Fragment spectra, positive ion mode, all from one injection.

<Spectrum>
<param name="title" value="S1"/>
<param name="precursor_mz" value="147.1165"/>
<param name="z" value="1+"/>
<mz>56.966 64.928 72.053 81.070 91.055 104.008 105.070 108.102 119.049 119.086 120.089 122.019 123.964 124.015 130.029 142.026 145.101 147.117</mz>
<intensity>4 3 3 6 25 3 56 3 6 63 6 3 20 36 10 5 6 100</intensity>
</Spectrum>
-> Best ion formula, uncertain: C11H15+. A better scan would help confirm this. Eluted at 5.4 min.
Assigned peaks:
- 147.117 = C11H15+ (precursor)
- 119.086 = C9H11+ loss of C2H4
- 105.070 = C8H9+ loss of C3H6
- 91.055 = C7H7+ loss of C4H8
- 81.070 = C6H9+ loss of C5H6

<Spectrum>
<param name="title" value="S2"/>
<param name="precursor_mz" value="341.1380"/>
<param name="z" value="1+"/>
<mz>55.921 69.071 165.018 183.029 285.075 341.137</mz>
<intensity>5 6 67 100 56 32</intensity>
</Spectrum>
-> [M+H]+ of C20H20O5; best candidate, uncertain: 8-Prenylnaringenin, CC(C)=CCc1c(O)cc(O)c2c1OC(c1ccc(O)cc1)CC2=O. Class: Flavonoids. Eluted at 5.3 min.
Possible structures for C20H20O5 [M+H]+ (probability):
- 8-Prenylnaringenin, CC(C)=CCc1c(O)cc(O)c2c1OC(c1ccc(O)cc1)CC2=O (50%)
- 6-Prenylnaringenin, CC(C)=CCc1c(O)cc2c(c1O)C(=O)CC(c1ccc(O)cc1)O2 (21%)
- not listed (29%)
Assigned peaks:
- 341.137 = C20H21O5+ (precursor)
- 285.075 = C16H13O5+ loss of C4H8
- 183.029 = C8H7O5+
- 165.018 = C8H5O4+

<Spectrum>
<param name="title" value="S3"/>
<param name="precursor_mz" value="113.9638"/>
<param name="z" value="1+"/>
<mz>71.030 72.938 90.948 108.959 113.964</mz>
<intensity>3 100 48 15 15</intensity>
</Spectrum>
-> Reads as iron adduct ion (FeC2H4NO+). Eluted at 5.3 min.

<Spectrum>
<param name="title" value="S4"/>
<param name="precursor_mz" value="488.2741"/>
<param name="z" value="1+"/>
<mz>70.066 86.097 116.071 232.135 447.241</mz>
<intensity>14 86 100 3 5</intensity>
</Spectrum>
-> Likely formula C26H37N3O6 ([M+H]+, ion C26H38N3O6+). Class: Carboxylic acids and derivatives. Eluted at 5.3 min.
Possible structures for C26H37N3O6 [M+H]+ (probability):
- CCC(C)C(NC(=O)C(=O)Cc1ccccc1)C(=O)NC(C(=O)N1CCCC1C(=O)O)C(C)CC (in silico) (9%)
- CCC(C)C(NC(=O)C(CC(C)C)NC(=O)C(=O)Cc1ccccc1)C(=O)N1CCCC1C(=O)O (in silico) (3%)
- not listed (88%)
Assigned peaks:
- 116.071 = C5H10NO2+
- 86.097 = C5H12N+
- 70.066 = C4H8N+

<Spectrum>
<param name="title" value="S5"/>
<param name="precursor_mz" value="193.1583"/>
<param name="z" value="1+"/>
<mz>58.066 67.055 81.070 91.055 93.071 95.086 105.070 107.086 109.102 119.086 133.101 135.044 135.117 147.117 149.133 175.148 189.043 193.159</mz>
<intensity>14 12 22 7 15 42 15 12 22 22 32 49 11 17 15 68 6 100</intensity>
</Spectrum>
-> Likely formula C13H20O ([M+H]+, ion C13H21O+). Eluted at 5.4 min.
Assigned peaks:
- 193.159 = C13H21O+ (precursor)
- 175.148 = C13H19+ loss of H2O
- 149.133 = C11H17+ loss of C2H4O
- 147.117 = C11H15+ loss of C2H6O
- 135.117 = C10H15+ loss of C3H6O
- 133.101 = C10H13+ loss of C3H8O
- 119.086 = C9H11+ loss of C4H10O
- 109.102 = C8H13+ loss of C5H8O
- 107.086 = C8H11+ loss of C5H10O
- 105.070 = C8H9+ loss of C5H12O
- 95.086 = C7H11+ loss of C6H10O
- 93.071 = C7H9+
- 91.055 = C7H7+
- 81.070 = C6H9+
- 67.055 = C5H7+

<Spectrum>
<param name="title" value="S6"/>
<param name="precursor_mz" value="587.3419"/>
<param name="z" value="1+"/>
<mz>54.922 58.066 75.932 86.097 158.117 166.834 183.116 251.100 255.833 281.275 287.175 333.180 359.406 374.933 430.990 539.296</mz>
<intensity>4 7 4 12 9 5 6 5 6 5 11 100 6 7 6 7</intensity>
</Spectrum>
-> By mass alone: 86.097 C5H12N+, 58.066 C3H8N+. Eluted at 5.4 min.

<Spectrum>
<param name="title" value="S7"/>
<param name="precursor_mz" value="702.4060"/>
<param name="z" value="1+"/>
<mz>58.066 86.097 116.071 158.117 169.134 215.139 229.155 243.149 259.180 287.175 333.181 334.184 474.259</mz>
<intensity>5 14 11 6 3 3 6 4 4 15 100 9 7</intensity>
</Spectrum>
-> Likely formula C36H55N5O9 ([M+H]+, ion C36H56N5O9+). A better scan would help confirm this. Eluted at 5.4 min.
Assigned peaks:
- 474.259 = C25H36N3O6+
- 333.181 = C18H25N2O4+
- 287.175 = C17H23N2O2+
- 229.155 = C11H21N2O3+
- 158.117 = C8H16NO2+
- 116.071 = C5H10NO2+
- 86.097 = C5H12N+
- 58.066 = C3H8N+

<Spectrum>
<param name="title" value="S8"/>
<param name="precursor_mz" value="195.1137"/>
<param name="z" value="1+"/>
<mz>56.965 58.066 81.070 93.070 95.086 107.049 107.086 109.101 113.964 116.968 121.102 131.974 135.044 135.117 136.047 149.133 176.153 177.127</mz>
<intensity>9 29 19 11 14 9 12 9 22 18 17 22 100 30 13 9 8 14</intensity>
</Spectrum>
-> By mass alone: 121.102 C9H13+, 109.101 C8H13+, 107.086 C8H11+, 107.049 C7H7O+, 95.086 C7H11+, 93.070 C7H9+, 81.070 C6H9+, 58.066 C3H8N+. Eluted at 5.4 min.

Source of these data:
Organism: Rattus norvegicus
Acquired on: Q Exactive
Study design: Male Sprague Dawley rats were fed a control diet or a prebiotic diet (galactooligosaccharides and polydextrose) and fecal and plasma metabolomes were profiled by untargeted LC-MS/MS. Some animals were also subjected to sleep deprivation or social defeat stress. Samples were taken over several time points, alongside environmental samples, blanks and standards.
This injection: strain: Sprague Dawley; treatment: prebiotic diet (GOS and polydextrose); latitude and longitude as deposited: 42.06 N, 87.67 W; material: feces; time: time point 1; extract: methanol-water methanol-water (1:1); method: C18 reverse phase, positive mode, Q Exactive
Data set: ONR Primary - Stool and Plasma
